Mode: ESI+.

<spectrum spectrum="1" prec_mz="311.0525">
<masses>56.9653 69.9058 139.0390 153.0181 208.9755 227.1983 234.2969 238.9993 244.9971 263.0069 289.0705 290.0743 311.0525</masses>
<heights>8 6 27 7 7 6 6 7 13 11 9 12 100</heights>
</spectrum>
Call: Composition C15H12NaO6+; not identified further. This ion alone may not settle the call. Retention 8.0 min.

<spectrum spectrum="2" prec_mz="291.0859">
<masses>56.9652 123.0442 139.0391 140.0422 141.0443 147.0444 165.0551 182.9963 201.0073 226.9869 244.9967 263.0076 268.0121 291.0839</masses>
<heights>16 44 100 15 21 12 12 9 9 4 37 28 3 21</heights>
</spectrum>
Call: Likely epicatechin, Oc1cc(O)c2c(c1)OC(c1ccc(O)c(O)c1)C(O)C2 (C15H14O6, [M+H]+). Class: Flavonoids. (p = 0.74). Retention 8.0 min.
Assigned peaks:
m/z 291.0839 C15H15O6+ precursor
m/z 165.0551 C9H9O3+
m/z 147.0444 C9H7O2+
m/z 139.0391 C7H7O3+
m/z 123.0442 C7H7O2+
Ranked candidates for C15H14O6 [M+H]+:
epicatechin, Oc1cc(O)c2c(c1)OC(c1ccc(O)c(O)c1)C(O)C2: 74%
Oc1cc(O)c(CC2OC2c2ccc(O)c(O)c2)c(O)c1: 8%
not listed: 18%

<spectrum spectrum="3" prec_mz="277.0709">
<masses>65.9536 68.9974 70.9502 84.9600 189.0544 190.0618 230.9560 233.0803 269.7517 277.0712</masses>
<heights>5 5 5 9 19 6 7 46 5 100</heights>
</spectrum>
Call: Ion formula probably C14H13O6+. (p = 0.89). Retention 12.4 min.
Assigned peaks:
m/z 277.0712 C14H13O6+ precursor
m/z 233.0803 C13H13O4+ (CO2 lost)
m/z 190.0618 C11H10O3+•
m/z 189.0544 C11H9O3+ (C3H4O3 lost)
m/z 68.9974 C3HO2+

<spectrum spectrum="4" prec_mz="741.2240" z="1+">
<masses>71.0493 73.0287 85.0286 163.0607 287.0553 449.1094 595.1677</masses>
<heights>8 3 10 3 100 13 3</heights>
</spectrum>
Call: [M+H]+ of C33H40O19; a weak lead is CC1OC(Oc2c(-c3ccc(O)cc3)oc3cc(OC4OC(CO)C(O)C(O)C4OC4OC(C)C(O)C(O)C4O)cc(O)c3c2=O)C(O)C(O)C1O or something close to it. Class: Flavonoids. (p = 0.53). Retention 13.2 min.
Assigned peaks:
m/z 449.1094 C21H21O11+
m/z 287.0553 C15H11O6+
m/z 85.0286 C4H5O2+
m/z 71.0493 C4H7O+
Ranked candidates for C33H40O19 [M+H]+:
Kaempferol-3-Glucoside-2''-Rhamnoside-7-Rhamnoside, CC1OC(Oc2cc(O)c3c(=O)c(OC4OC(CO)C(O)C(O)C4OC4OC(C)C(O)C(O)C4O)c(-c4ccc(O)cc4)oc3c2)C(O)C(O)C1O: 16%
CC1OC(Oc2cc(O)c3c(=O)c(OC4OC(C)C(O)C(O)C4OC4OC(CO)C(O)C(O)C4O)c(-c4ccc(O)cc4)oc3c2)C(O)C(O)C1O: 10%
CC1OC(Oc2c(-c3ccc(O)cc3)oc3cc(OC4OC(CO)C(O)C(O)C4OC4OC(C)C(O)C(O)C4O)cc(O)c3c2=O)C(O)C(O)C1O: 9%
CC1OC(Oc2cc(O)c3c(=O)c(OC4OC(C)C(OC5OC(CO)C(O)C(O)C5O)C(O)C4O)c(-c4ccc(O)cc4)oc3c2)C(O)C(O)C1O: 8%
not listed: 57%

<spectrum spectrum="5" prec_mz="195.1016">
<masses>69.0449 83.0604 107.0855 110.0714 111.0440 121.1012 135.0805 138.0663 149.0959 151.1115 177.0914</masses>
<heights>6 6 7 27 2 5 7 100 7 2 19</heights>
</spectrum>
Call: Ion formula probably C11H15O3+. Retention 14.1 min.

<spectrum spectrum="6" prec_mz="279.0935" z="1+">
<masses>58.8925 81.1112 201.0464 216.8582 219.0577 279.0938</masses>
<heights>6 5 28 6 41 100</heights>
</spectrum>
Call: Best structure, with high confidence: Triphenylphosphine oxide, O=P(c1ccccc1)(c1ccccc1)c1ccccc1 (C18H15OP, [M+H]+). Retention 16.9 min.

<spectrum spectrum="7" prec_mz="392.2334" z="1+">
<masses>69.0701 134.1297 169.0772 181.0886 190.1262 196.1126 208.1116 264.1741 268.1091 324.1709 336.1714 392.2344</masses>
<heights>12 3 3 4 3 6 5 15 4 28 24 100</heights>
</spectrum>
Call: Likely formula C24H29N3O2 ([M+H]+, ion C24H30N3O2+). (p = 0.89). Retention 17.1 min.
Assigned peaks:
m/z 392.2344 C24H30N3O2+ precursor
m/z 336.1714 C20H22N3O2+ (C4H8 lost)
m/z 324.1709 C19H22N3O2+ (C5H8 lost)
m/z 268.1091 C15H14N3O2+
m/z 208.1116 C15H14N+
m/z 196.1126 C14H14N+
m/z 181.0886 C13H11N+•
m/z 169.0772 C11H9N2+
m/z 134.1297 C5H16N3O+
m/z 69.0701 C5H9+
Ranked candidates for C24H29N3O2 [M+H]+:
isoechinulin A, C=CC(C)(C)c1[nH]c2ccc(CC=C(C)C)cc2c1C=C1NC(=O)C(C)NC1=O: 19%
Neoechinulin D, C=CC(C)(C)c1[nH]c2cc(CC=C(C)C)ccc2c1C=C1N=C(O)C(C)N=C1O: 14%
variecolorin G, C=CC(C)(C)c1[nH]c2c(CC=C(C)C)cccc2c1C=C1N=C(O)C(C)N=C1O: 3%
not listed: 64%

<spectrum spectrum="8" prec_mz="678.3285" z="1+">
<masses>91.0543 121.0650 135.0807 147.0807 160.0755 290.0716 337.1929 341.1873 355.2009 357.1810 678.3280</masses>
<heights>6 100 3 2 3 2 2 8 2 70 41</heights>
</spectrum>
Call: By mass alone: 121.0650 C8H9O+, 91.0543 C7H7+. Retention 17.7 min.

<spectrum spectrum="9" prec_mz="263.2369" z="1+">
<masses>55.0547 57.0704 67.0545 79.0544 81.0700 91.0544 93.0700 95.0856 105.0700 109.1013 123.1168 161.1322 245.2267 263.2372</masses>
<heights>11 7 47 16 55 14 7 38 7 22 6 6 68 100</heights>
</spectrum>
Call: Composition C18H31O+; not identified further. Class: Fatty Acyls. (p = 1.00). Retention 17.8 min.
Assigned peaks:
m/z 263.2372 C18H31O+ precursor
m/z 245.2267 C18H29+ (H2O lost)
m/z 161.1322 C12H17+
m/z 123.1168 C9H15+
m/z 109.1013 C8H13+
m/z 105.0700 C8H9+
m/z 95.0856 C7H11+
m/z 93.0700 C7H9+
m/z 91.0544 C7H7+
m/z 81.0700 C6H9+
m/z 79.0544 C6H7+
m/z 67.0545 C5H7+
m/z 57.0704 C4H9+
m/z 55.0547 C4H7+

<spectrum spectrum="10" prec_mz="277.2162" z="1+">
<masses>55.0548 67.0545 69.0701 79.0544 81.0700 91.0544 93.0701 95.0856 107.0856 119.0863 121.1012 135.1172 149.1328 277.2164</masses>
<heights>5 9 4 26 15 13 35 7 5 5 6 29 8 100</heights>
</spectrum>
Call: Probably FA 18:3;O, C18H30O3, as [M+H-H2O]+. (p = 0.71). Retention 17.8 min.
Assigned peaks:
m/z 277.2164 C18H29O2+ precursor
m/z 149.1328 C11H17+
m/z 135.1172 C10H15+
m/z 121.1012 C9H13+
m/z 119.0863 C9H11+
m/z 107.0856 C8H11+
m/z 95.0856 C7H11+
m/z 93.0701 C7H9+
m/z 91.0544 C7H7+
m/z 81.0700 C6H9+
m/z 79.0544 C6H7+
m/z 69.0701 C5H9+
m/z 67.0545 C5H7+
m/z 55.0548 C4H7+

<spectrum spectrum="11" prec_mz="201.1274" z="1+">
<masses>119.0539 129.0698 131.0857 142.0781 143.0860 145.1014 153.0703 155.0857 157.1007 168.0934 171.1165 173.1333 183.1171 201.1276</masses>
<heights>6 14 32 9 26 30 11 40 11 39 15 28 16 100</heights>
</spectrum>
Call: [M+H-H2O]+ of C14H18O2; a weak lead is Pterosin B, Cc1cc2c(c(C)c1CCO)C(=O)C(C)C2 or something close to it. (p = 0.53). Retention 17.9 min.
Assigned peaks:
m/z 201.1276 C14H17O+ precursor
m/z 183.1171 C14H15+ (H2O lost)
m/z 173.1333 C13H17+ (CO lost)
m/z 171.1165 C13H15+ (CH2O lost)
m/z 168.0934 C13H12+•
m/z 157.1007 C12H13+ (C2H4O lost)
m/z 155.0857 C12H11+ (C2H6O lost)
m/z 153.0703 C12H9+ (C2H8O lost)
m/z 145.1014 C11H13+ (C3H4O lost)
m/z 143.0860 C11H11+ (C3H6O lost)
m/z 142.0781 C11H10+•
m/z 131.0857 C10H11+ (C4H6O lost)
m/z 129.0698 C10H9+ (C4H8O lost)
Ranked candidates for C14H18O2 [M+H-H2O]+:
Pterosin B, Cc1cc2c(c(C)c1CCO)C(=O)C(C)C2: 42%
not listed: 58%

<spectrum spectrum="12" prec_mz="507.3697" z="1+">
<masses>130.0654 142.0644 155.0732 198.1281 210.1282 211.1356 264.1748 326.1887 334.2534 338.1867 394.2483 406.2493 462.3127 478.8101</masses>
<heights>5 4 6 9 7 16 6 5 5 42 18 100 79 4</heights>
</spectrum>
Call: Losses from the precursor: C2H7N to 462.3127. Formula candidates: C31H47N4O2+ (81% of fragment height). Retention 18.5 min.

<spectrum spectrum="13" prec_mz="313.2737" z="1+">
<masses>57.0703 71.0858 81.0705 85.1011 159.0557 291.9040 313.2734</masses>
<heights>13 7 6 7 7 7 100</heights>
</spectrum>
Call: Composition C19H37O3+; not identified further. (p = 0.97). Retention 18.6 min.
Assigned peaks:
m/z 313.2734 C19H37O3+ precursor
m/z 85.1011 C6H13+
m/z 81.0705 C6H9+
m/z 71.0858 C5H11+
m/z 57.0703 C4H9+

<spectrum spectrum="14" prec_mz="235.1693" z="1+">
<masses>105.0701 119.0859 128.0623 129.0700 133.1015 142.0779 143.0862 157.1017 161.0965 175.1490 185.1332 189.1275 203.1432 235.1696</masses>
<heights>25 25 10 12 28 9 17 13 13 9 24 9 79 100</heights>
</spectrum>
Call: Likely formula C15H22O2 ([M+H]+, ion C15H23O2+). (p = 0.82). Retention 18.7 min.
Assigned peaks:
m/z 235.1696 C15H23O2+ precursor
m/z 203.1432 C14H19O+ (CH4O lost)
m/z 189.1275 C13H17O+ (C2H6O lost)
m/z 185.1332 C14H17+ (CH6O2 lost)
m/z 175.1490 C13H19+ (C2H4O2 lost)
m/z 161.0965 C11H13O+ (C4H10O lost)
m/z 157.1017 C12H13+ (C3H10O2 lost)
m/z 133.1015 C10H13+
m/z 129.0700 C10H9+
m/z 128.0623 C10H8+•
m/z 119.0859 C9H11+
m/z 105.0701 C8H9+

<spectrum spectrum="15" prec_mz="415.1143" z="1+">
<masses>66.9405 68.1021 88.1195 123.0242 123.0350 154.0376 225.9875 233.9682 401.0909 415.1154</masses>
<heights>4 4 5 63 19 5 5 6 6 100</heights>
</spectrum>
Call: Likely formula C26H16F2O3 ([M+H]+, ion C26H17F2O3+). Class: Benzene and substituted derivatives. A better scan would help confirm this. (p = 0.76). Retention 18.7 min.
Assigned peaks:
m/z 415.1154 C26H17F2O3+ precursor
m/z 123.0242 C7H4FO+
Ranked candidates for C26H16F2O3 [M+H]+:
O=C(c1ccc(F)cc1)c1ccc(Oc2ccc(C(=O)c3ccc(F)cc3)cc2)cc1: 35%
O=C(c1ccc(Oc2ccc(C(=O)c3cccc(F)c3)cc2)cc1)c1cccc(F)c1: 4%
not listed: 61%

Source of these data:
Source: Camellia sinensis
Acquired on: Thermo Q-Exactive Focus
Study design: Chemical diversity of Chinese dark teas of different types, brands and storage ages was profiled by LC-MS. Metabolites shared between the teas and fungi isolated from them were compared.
Sample metadata: treatment: Fuzhuan brick tea; factory: Shaanxi Jingyang Bai Fu Brick Tea Co. Ltd; material: dark tea leaves; time: 3 years storage
Study: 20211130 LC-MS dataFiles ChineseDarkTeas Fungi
